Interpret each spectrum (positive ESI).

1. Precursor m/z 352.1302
(60.081 275) [C3H10N+]
(67.042 603)
(68.049 84) [C4H6N+]
(70.065 81) [C4H8N+]
(81.034 75) [C5H5O+]
(84.044 75) [C4H6NO+]
(95.049 58) [C6H7O+]
(98.006 58) [C4H4NS+]
(109.028 75) [C6H5O2+]
(121.028 147) [C7H5O2+]
(122.060 61) [C7H8NO+]
(123.044 125) [C7H7O2+]
(124.051 97)
(125.017 675) [C5H5N2S+]
(126.024 165) [C5H6N2S+•]
(126.055 69) [C6H8NO2+]
(134.059 71) [C8H8NO+]
(150.055 102) [C8H8NO2+]
(151.039 134) [C8H7O3+]
(178.050 100) [C9H8NO3+ loss of C7H14N2OS]
(179.033 184) [C9H7O4+ loss of C7H15N3S]
(196.060 122) [C9H10NO4+ loss of C7H12N2S]
(234.044 110)
(249.069 821) [C12H13N2O2S+ loss of C4H9NO2]
(308.142 1000) [C15H22N3O2S+ loss of CO2]
(316.101 226)
(334.113 93)
(352.135 92) [C16H22N3O4S+ precursor]
Ion formula probably C16H22N3O4S+. (p = 0.59). Retention time: 1.8 min.

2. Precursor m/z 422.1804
(67.054 82) [C5H7+]
(70.065 163) [C4H8N+]
(84.081 563) [C5H10N+]
(86.096 84) [C5H12N+]
(88.874 61)
(110.071 116)
(117.069 69) [C9H9+]
(129.069 101) [C10H9+]
(130.086 64) [C6H12NO2+]
(131.086 121) [C10H11+]
(144.057 91)
(145.065 108) [C10H9O+]
(157.064 64) [C11H9O+]
(159.080 129) [C11H11O+]
(173.059 100) [C11H9O2+]
(185.060 61) [C12H9O2+]
(187.075 92) [C12H11O2+]
(203.069 129) [C12H11O3+]
(204.079 72)
(217.085 106) [C13H13O3+]
(235.059 73)
(237.051 60)
(263.090 1000) [C14H15O5+ loss of C7H13NO3]
(274.216 67)
(281.101 219) [C14H17O6+ loss of C7H11NO2]
(292.225 184)
(293.229 96)
(404.162 63)
Ion formula probably C21H28NO8+. (p = 0.52). Retention time: 4.4 min.

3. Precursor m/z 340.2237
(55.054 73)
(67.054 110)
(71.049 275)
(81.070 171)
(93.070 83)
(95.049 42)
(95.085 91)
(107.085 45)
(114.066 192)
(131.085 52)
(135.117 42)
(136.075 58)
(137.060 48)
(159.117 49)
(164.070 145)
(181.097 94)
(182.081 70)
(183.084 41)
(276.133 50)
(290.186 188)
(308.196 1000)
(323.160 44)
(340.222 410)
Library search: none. No confident formula. Small ions: 136.075 C8H10NO+, 131.085 C10H11+, 114.066 C4H8N3O+, 95.085 C7H11+, 93.070 C7H9+, 81.070 C6H9+, 71.049 C4H7O+, 67.054 C5H7+, 55.054 C4H7+. Retention time: 4.7 min.

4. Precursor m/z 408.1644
(69.070 66) [C5H9+]
(81.070 66) [C6H9+]
(100.075 67)
(106.065 281)
(107.073 87)
(107.085 67) [C8H11+]
(120.081 240)
(134.096 66)
(137.059 205) [C8H9O2+]
(219.065 65) [C12H11O4+ loss of C8H15NO4]
(221.140 129) [C13H19NO2+•]
(234.148 89) [C14H20NO2+ loss of C6H6O6]
(239.070 70)
(248.164 66) [C15H22NO2+ loss of C5H4O6]
(253.085 103)
(271.096 291) [C16H15O4+ loss of C4H11NO4]
(281.080 201) [C17H13O4+ loss of C3H13NO4]
(284.237 77)
(291.195 101)
(298.084 65)
(300.231 416)
(313.106 649) [C18H17O5+ loss of C2H9NO3]
(318.241 198)
(328.226 690)
(346.237 831)
(355.117 1000) [C20H19O6+ loss of 2 H2O + NH3]
(364.248 201)
(373.127 376) [C20H21O7+ loss of H2O + NH3]
Ion formula probably C20H26NO8+. (p = 0.88). Retention time: 4.7 min.

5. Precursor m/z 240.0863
(55.054 238) [C4H7+ loss of C7H7NO5]
(59.049 65) [C3H7O+ loss of C8H7NO4]
(72.081 195) [C4H10N+ loss of C7H4O5]
(82.065 65) [C5H8N+ loss of C6H6O5]
(83.049 102) [C5H7O+ loss of C6H7NO4]
(84.081 83) [C5H10N+ loss of C6H4O5]
(101.060 183) [C5H9O2+ loss of C6H5NO3]
(109.076 97)
(110.027 152)
(110.060 140) [C6H8NO+ loss of C5H6O4]
(112.039 204) [C5H6NO2+ loss of C6H8O3]
(123.055 105)
(123.068 71)
(124.059 65)
(124.087 214)
(134.060 71) [C8H8NO+ loss of C3H6O4]
(136.075 114) [C8H10NO+ loss of C3H4O4]
(140.034 1000) [C6H6NO3+ loss of C5H8O2]
(148.075 93) [C9H10NO+ loss of C2H4O4]
(168.066 72) [C8H10NO3+ loss of C3H4O2]
(176.070 63) [C10H10NO2+ loss of CH2O2 + H2O]
(179.056 268)
(180.061 132)
(194.081 157) [C10H12NO3+ loss of CH2O2]
(222.076 149) [C11H12NO4+ loss of H2O]
(224.090 145)
(225.094 114)
(240.086 577) [C11H14NO5+ precursor]
Ion C11H14NO5+, likely [M+H]+ of C11H13NO5; structure open. (p = 0.89). Retention time: 1.2 min.

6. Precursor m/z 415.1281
(55.054 40) [C4H7+]
(57.034 86) [C3H5O+]
(70.065 250) [C4H8N+]
(72.044 89) [C3H6NO+]
(72.081 80) [C4H10N+]
(84.081 113) [C5H10N+]
(86.096 149) [C5H12N+]
(88.021 94) [C3H6NS+]
(99.055 187) [C4H7N2O+]
(113.059 41) [C6H9O2+]
(114.037 84) [C5H8NS+]
(116.071 63) [C5H10NO2+]
(117.037 62) [C5H9OS+ from *CCSC(=O)CC]
(119.085 50) [C9H11+]
(124.075 64) [C7H10NO+]
(130.086 41) [C6H12NO2+]
(132.048 134) [C5H10NOS+ from *NCCSC(=O)CC]
(142.086 198) [C7H12NO2+]
(159.058 289) [C6H11N2OS+]
(175.053 91)
(184.097 93) [C9H14NO3+]
(215.084 51) [C9H15N2O2S+]
(261.126 101) [C11H21N2O3S+ loss of C3H7O5P]
(317.152 1000) [C14H25N2O4S+ from *CC(C)(C)C(O)C(=O)NCCC(=O)NCCSC(=O)CC]
(415.133 68) [C14H28N2O8PS+ precursor]
[M+H]+ of C14H27N2O8PS, probably CCC(=O)SCCNC(=O)CCNC(=O)C(O)C(C)(C)COP(=O)(O)O. Likely class: Carboxylic acids and derivatives. (p = 0.77). Retention time: 4.0 min.
Possible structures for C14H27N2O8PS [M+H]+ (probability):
0.77 CCC(=O)SCCNC(=O)CCNC(=O)C(O)C(C)(C)COP(=O)(O)O
0.23 none of these

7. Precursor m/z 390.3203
(67.054 345) [C5H7+]
(73.028 501) [C3H5O2+]
(79.054 279) [C6H7+]
(81.069 469) [C6H9+]
(83.050 308) [C5H7O+]
(91.063 303)
(95.060 315)
(95.085 461) [C7H11+]
(97.065 1000) [C6H9O+]
(98.068 275)
(105.070 947) [C8H9+]
(105.912 225)
(106.073 476)
(107.085 303) [C8H11+]
(109.065 935) [C7H9O+]
(109.101 330) [C8H13+]
(119.085 297) [C9H11+]
(123.080 369) [C8H11O+]
(133.101 277) [C10H13+]
(258.864 243)
(263.050 239)
(289.927 231)
(314.246 264)
(317.294 297)
(343.150 300)
(344.307 350)
(354.250 470)
(371.254 313)
Ion formula probably C21H44NO5+. A better scan would help confirm this. (p = 0.67). Retention time: 6.0 min.

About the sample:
Sample origin: Mus musculus
MS platform: Q Exactive
Study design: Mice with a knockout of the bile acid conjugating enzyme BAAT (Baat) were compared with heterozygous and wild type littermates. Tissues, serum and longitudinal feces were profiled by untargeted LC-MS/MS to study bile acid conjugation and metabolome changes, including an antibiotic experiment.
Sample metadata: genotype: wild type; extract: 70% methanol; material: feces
Dataset: BAAT knockout mouse metabolome
Tags: Mouse, bile acid, BAAT
